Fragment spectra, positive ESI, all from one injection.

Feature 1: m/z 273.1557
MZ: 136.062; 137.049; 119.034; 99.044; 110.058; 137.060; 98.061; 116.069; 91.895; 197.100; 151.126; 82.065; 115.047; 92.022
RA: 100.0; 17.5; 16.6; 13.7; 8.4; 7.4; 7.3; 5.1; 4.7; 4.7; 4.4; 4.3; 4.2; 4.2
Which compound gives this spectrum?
Low-mass fragments fit 98.061 C5H8NO+. Ranked ion formulas (unconfirmed): C11H21N4O4+ (score 0.11, explains 70%). Retention time: 20 s.

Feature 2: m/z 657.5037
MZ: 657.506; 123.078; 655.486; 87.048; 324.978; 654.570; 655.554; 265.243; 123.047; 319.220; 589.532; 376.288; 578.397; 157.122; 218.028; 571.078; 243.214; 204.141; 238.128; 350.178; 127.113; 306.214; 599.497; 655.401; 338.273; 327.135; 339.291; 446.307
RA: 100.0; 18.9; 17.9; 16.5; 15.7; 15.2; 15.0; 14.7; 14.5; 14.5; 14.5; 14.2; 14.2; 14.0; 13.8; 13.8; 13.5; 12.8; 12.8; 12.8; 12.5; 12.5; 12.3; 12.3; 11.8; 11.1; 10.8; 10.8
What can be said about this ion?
Best ion formula, uncertain: C39H70NaO6+. A better scan would help confirm this. Much of the strong signal is not assigned to this ion. Retention time: 709 s.

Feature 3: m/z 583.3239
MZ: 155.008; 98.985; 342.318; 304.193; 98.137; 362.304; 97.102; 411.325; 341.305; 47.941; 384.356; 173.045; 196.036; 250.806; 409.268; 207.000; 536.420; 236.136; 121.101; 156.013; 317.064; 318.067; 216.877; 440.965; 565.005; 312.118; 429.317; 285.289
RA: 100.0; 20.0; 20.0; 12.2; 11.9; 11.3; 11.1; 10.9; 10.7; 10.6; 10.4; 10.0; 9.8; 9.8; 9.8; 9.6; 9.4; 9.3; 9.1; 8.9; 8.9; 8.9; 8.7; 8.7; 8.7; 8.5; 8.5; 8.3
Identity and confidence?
Best ion formula, uncertain: C27H52O11P+. Another ion of the same compound would help confirm this. Much of the strong signal is not assigned to this ion. Retention time: 423 s.

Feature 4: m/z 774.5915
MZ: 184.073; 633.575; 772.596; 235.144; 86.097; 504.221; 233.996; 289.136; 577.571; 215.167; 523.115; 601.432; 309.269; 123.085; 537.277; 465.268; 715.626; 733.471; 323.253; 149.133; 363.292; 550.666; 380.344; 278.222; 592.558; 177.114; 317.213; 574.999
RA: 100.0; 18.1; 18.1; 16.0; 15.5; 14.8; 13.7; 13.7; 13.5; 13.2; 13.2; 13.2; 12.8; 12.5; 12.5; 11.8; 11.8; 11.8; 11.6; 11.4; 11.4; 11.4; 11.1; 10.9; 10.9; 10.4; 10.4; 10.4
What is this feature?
Neutral losses: C2H8NO4P to 633.575. Low-mass fragments fit 149.133 C11H17+, 86.097 C5H12N+. Retention time: 484 s.

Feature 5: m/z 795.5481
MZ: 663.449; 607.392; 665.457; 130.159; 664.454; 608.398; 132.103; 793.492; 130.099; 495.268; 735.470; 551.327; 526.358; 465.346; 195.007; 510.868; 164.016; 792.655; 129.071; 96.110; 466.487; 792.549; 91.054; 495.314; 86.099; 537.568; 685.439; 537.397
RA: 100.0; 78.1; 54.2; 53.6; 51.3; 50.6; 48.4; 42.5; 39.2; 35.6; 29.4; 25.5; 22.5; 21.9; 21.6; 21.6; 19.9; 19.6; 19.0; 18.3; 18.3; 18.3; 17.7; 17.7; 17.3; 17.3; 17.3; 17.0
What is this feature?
Low-mass fragments fit 132.103 C6H14NO2+, 130.159 C8H20N+, 129.071 C10H9+. Retention time: 775 s.

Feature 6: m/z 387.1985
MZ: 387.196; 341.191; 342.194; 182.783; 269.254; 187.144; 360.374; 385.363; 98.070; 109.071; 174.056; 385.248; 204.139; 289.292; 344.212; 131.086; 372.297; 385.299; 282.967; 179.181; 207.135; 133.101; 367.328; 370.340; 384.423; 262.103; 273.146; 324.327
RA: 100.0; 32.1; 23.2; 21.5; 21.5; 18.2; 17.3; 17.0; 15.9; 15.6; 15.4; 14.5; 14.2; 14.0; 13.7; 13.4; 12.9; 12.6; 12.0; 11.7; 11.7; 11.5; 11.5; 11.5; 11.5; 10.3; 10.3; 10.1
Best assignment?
Neutral losses: CH2O2 to 341.191, C6H12O6 to 207.135. Low-mass fragments fit 133.101 C10H13+, 131.086 C10H11+. Retention time: 684 s.

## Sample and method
Study organism: Homo sapiens
Instrument: maXis
Preparation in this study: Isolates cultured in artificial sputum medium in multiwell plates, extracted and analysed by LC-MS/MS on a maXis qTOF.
Medium: artificial sputum medium
Material: culture
Dataset: CF Strains ASM Media
Repository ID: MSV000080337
